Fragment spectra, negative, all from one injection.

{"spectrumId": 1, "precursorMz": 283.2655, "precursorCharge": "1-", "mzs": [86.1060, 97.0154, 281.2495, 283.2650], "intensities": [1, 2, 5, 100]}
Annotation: Composition C18H35O2-; not identified further. tR 435 s. Energy setting: 24.

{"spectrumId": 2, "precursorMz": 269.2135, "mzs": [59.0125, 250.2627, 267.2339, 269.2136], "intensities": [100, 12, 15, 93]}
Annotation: Tentative composition C16H29O3-. The spectrum may be mixed. tR 436 s. Energy setting: 24.

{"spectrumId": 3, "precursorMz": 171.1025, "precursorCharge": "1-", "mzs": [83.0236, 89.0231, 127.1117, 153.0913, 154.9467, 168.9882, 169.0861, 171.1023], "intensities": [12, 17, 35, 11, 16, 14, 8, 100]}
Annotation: Losses from the precursor: H2O to 153.0913, CO2 to 127.1117. No formula scored well. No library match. The spectrum may be mixed. tR 437 s. Energy setting: 24.

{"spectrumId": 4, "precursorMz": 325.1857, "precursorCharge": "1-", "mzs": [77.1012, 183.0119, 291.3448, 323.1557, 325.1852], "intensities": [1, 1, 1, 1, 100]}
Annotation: Tentative composition C18H29O3S-. This scan alone may not settle the call. tR 439 s. Energy setting: 24.

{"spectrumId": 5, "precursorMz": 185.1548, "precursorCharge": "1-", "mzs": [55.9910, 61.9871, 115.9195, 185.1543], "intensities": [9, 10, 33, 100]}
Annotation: Tentative composition C11H21O2-. This scan alone may not settle the call. The spectrum may be mixed. tR 440 s. Energy setting: 24.

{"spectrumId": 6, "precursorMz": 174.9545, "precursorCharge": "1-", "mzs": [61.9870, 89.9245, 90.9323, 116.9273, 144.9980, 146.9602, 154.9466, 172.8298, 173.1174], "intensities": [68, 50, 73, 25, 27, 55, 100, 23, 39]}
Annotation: Likely inorganic or metal-containing ion. tR 440 s. Energy setting: 24.

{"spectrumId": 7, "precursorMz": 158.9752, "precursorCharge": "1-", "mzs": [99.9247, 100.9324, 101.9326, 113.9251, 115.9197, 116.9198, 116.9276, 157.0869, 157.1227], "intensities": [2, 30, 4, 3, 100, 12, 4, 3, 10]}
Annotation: Likely inorganic or metal-containing ion. tR 440 s. Energy setting: 24.

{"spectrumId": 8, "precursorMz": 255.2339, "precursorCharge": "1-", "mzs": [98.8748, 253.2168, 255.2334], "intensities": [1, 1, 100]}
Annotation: Tentative composition C16H31O2-. This scan alone may not settle the call. tR 441 s. Energy setting: 24.

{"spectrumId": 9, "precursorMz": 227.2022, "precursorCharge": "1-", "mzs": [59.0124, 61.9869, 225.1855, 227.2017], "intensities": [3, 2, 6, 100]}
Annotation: Tentative composition C14H27O2-. This scan alone may not settle the call. tR 441 s. Energy setting: 24.

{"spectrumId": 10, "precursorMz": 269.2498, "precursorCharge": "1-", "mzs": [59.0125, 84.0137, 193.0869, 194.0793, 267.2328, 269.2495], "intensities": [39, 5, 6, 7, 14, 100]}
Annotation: Composition C17H33O2-; not identified further. The spectrum may be mixed. tR 441 s. Energy setting: 24.

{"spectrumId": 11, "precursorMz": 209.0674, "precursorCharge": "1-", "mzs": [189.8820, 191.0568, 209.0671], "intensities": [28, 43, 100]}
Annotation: Likely inorganic or metal-containing ion. This scan alone may not settle the call. tR 442 s. Energy setting: 24.

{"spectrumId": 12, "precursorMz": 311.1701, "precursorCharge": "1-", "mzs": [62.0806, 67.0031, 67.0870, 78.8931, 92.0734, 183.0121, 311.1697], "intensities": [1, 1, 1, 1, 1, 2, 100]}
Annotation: Tentative composition C17H27O3S-. This scan alone may not settle the call. tR 443 s. Energy setting: 24.

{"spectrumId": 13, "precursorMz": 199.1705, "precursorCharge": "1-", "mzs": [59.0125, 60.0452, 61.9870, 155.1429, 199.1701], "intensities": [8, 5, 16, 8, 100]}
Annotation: Tentative composition C12H23O2-. tR 445 s. Energy setting: 24.

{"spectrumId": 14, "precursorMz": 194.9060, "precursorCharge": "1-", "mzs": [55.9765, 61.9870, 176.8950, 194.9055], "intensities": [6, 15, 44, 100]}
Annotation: Likely inorganic or metal-containing ion. This scan alone may not settle the call. tR 445 s. Energy setting: 24.

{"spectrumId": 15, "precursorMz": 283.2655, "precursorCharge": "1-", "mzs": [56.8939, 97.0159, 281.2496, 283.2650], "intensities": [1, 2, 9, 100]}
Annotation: Composition C18H35O2-; not identified further. tR 445 s. Energy setting: 24.

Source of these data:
Organism: Homo sapiens
Instrument: Thermo Q Exactive Orbitrap
Preparation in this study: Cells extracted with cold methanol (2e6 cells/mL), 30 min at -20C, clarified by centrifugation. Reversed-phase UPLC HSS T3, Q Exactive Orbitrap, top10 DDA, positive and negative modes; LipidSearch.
Genotype: IFITM3 overexpression
Material: cultured cells
Strain: THP1
Run details: chromatography: Reversed phase; ACQUITY UPLC HSS T3 (150 x 2.1mm,1.8um); group: THP1 Oe-IFITM3
Dataset: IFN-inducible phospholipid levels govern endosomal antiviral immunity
